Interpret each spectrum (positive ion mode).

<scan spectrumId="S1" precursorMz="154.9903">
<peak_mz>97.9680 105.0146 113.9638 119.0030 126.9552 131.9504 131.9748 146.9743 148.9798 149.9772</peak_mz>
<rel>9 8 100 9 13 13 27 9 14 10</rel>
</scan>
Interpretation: Likely inorganic or metal-containing ion. This scan alone may not settle the call. Elutes at 13.8 min.

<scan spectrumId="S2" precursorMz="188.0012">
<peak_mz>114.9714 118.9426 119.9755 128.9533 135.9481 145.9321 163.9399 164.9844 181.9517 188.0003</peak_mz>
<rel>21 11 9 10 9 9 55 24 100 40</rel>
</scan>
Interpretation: Likely inorganic or metal-containing ion. Elutes at 13.9 min.

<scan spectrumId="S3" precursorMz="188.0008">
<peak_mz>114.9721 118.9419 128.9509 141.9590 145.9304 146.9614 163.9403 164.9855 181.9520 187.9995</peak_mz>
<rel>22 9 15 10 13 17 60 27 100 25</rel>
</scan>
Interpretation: Likely inorganic or metal-containing ion. Elutes at 13.9 min.

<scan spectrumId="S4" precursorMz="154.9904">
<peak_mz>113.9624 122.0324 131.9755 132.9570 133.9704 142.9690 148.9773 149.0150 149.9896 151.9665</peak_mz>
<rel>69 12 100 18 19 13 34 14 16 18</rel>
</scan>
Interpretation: Likely inorganic or metal-containing ion. This scan alone may not settle the call. Elutes at 13.9 min.

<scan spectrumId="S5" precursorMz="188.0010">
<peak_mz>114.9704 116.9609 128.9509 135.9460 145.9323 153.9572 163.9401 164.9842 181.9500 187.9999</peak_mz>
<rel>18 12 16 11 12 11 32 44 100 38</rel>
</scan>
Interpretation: Likely inorganic or metal-containing ion. Elutes at 13.9 min.

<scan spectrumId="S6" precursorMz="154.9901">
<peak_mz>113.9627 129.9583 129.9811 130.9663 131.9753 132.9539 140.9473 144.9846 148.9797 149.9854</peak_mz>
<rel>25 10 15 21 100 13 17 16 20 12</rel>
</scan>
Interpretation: Likely inorganic or metal-containing ion. This scan alone may not settle the call. Elutes at 13.9 min.

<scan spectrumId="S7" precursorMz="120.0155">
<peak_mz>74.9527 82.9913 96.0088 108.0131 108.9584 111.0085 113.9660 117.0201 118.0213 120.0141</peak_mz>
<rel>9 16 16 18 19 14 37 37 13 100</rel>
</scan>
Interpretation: No confident formula. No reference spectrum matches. Elutes at 13.9 min.

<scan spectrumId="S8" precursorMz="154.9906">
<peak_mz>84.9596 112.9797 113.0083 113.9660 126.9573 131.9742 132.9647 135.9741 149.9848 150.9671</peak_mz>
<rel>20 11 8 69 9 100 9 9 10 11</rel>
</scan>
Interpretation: Likely inorganic or metal-containing ion. This scan alone may not settle the call. Elutes at 13.9 min.

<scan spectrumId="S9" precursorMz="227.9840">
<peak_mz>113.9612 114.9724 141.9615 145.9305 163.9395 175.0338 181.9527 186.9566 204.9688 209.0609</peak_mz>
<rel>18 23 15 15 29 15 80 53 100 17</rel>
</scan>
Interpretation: Likely inorganic or metal-containing ion. This scan alone may not settle the call. Elutes at 14.0 min.

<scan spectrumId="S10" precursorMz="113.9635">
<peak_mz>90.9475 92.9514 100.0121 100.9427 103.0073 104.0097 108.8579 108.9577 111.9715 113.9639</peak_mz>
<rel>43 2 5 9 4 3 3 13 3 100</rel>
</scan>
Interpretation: Likely inorganic or metal-containing ion. Elutes at 14.1 min.

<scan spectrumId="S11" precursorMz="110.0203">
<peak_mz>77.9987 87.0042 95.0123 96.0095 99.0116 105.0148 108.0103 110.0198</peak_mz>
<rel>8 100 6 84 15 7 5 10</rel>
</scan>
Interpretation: Probably not a sample metabolite as such: magnesium adduct ion, MgC2H7O2Na+. This scan alone may not settle the call. Elutes at 14.1 min.

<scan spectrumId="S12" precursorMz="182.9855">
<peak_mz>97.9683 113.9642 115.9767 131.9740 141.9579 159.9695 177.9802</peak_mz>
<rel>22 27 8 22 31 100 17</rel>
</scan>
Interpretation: Likely inorganic or metal-containing ion. Elutes at 14.1 min.

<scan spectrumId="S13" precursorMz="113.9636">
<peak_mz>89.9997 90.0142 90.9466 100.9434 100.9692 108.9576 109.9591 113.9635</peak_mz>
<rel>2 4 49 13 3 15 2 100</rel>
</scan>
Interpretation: Likely inorganic or metal-containing ion. Elutes at 14.1 min.

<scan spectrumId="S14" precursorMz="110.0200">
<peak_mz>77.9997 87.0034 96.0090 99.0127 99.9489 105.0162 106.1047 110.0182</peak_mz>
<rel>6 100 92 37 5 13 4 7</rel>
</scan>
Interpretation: Probably not a sample metabolite as such: magnesium adduct ion, MgC2H7O2Na+. This scan alone may not settle the call. Elutes at 14.1 min.

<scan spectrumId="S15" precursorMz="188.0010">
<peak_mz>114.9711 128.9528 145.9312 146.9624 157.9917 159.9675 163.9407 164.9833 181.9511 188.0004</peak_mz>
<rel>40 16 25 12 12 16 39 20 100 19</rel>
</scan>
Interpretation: Likely inorganic or metal-containing ion. Elutes at 14.2 min.

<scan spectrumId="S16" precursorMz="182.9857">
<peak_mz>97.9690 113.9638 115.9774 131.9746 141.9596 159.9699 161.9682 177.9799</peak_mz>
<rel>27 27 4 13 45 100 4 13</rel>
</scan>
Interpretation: Likely inorganic or metal-containing ion. Elutes at 14.2 min.

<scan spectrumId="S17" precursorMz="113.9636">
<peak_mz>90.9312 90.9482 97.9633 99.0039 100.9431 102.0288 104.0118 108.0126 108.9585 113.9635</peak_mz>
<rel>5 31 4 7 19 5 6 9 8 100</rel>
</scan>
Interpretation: Likely inorganic or metal-containing ion. Elutes at 14.2 min.

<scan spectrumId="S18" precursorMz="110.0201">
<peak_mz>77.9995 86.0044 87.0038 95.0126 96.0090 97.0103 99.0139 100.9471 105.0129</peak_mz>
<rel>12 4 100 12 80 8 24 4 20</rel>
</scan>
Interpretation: Probably not a sample metabolite as such: magnesium adduct ion, MgC2H7O2Na+. This scan alone may not settle the call. Elutes at 14.2 min.

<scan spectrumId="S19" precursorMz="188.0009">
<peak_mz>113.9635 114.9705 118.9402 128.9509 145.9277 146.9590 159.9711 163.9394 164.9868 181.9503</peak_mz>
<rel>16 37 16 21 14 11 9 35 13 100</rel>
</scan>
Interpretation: Likely inorganic or metal-containing ion. Elutes at 14.2 min.

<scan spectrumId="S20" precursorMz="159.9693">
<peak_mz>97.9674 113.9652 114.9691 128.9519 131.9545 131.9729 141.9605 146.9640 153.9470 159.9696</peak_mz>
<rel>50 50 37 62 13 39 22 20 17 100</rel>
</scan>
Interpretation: Likely inorganic or metal-containing ion. This scan alone may not settle the call. Elutes at 14.2 min.

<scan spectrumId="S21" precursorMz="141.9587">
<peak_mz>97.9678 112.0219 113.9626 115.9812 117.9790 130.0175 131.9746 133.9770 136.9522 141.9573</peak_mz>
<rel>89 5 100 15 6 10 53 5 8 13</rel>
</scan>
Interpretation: Likely inorganic or metal-containing ion. Elutes at 14.2 min.

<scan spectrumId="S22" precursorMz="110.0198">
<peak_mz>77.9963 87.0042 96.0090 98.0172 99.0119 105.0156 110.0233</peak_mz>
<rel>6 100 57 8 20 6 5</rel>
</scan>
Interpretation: Probably not a sample metabolite as such: magnesium adduct ion, MgC2H7O2Na+. Elutes at 14.2 min.

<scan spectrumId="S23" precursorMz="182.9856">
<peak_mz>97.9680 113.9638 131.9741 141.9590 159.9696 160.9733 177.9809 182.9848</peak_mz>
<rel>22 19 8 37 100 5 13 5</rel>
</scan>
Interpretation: Likely inorganic or metal-containing ion. Elutes at 14.2 min.

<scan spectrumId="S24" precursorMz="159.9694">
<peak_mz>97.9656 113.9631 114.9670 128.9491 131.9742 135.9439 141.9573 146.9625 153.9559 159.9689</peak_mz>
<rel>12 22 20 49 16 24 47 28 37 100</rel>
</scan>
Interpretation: Likely inorganic or metal-containing ion. Elutes at 14.2 min.

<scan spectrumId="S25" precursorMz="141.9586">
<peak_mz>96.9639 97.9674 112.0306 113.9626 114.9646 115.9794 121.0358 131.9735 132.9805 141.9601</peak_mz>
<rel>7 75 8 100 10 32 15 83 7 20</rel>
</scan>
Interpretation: Likely inorganic or metal-containing ion. Elutes at 14.2 min.

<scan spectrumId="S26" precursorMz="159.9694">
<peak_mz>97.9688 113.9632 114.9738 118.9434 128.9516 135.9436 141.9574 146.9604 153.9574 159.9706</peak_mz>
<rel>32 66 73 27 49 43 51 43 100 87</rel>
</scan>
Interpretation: Likely inorganic or metal-containing ion. Elutes at 14.2 min.

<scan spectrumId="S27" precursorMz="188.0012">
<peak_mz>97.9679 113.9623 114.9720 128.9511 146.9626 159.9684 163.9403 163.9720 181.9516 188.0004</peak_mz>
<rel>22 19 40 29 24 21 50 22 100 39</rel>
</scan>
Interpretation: Likely inorganic or metal-containing ion. Elutes at 14.2 min.

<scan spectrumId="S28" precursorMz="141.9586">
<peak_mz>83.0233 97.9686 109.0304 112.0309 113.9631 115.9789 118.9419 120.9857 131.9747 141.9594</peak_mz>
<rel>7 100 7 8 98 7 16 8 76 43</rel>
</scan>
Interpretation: Likely inorganic or metal-containing ion. Elutes at 14.2 min.

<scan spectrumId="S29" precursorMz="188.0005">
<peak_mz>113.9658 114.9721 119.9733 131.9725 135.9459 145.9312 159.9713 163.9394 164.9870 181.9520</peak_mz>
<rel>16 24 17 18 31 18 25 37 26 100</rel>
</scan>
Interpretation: Likely inorganic or metal-containing ion. Elutes at 14.3 min.

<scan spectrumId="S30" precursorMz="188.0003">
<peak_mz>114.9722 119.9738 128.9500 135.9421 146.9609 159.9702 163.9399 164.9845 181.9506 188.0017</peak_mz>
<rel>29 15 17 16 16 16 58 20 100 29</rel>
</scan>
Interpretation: Likely inorganic or metal-containing ion. Elutes at 14.3 min.

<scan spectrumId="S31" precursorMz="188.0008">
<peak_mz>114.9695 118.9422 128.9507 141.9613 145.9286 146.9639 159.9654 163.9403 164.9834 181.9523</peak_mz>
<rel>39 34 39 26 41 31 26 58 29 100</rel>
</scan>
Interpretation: Likely inorganic or metal-containing ion. Elutes at 14.3 min.

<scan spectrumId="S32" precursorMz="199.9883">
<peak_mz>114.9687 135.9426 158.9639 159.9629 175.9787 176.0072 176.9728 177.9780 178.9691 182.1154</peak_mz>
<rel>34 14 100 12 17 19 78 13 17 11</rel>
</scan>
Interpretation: Likely inorganic or metal-containing ion. This scan alone may not settle the call. Elutes at 14.3 min.

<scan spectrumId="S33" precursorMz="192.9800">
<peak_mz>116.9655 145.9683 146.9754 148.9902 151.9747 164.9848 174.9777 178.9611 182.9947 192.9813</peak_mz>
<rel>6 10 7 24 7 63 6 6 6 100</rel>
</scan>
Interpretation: Likely inorganic or metal-containing ion. Elutes at 14.3 min.

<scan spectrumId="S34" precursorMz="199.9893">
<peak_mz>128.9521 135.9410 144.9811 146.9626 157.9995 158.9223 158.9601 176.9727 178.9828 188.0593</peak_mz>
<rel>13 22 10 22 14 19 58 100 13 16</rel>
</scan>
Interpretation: Likely inorganic or metal-containing ion. This scan alone may not settle the call. Elutes at 14.4 min.

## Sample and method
Organism or sample type: Mus musculus
Instrument: Bruker impact HD (Q-TOF)
Material: maternal liver
Time: embryonic day 17.5
Dataset: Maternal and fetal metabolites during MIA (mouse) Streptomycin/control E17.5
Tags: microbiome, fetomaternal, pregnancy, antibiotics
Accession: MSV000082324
